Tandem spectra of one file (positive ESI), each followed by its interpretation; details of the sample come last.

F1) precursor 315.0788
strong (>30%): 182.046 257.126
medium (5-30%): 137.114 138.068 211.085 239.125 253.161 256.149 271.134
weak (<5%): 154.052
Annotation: Ion formula probably C10H16N2NaO8+. A better scan would help confirm this. Some main peaks are unassigned, so the spectrum may be mixed. RT 214 s.

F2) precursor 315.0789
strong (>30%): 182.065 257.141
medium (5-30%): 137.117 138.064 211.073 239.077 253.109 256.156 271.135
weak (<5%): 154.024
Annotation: The ion is C10H16N2NaO8+. A better scan would help confirm this. Some main peaks are unassigned, so the spectrum may be mixed. RT 215 s.

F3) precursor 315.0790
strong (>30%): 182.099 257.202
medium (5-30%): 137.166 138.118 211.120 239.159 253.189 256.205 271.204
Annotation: The ion is C10H16N2NaO8+. A better scan would help confirm this. Some main peaks are unassigned, so the spectrum may be mixed. RT 216 s.

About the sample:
Source: Homo sapiens
Mass spectrometer: LTQ Orbitrap Velos (Thermo Scientific)
Study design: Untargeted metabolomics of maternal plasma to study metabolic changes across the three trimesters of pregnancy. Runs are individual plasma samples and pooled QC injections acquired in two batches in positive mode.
Material: maternal plasma
Project: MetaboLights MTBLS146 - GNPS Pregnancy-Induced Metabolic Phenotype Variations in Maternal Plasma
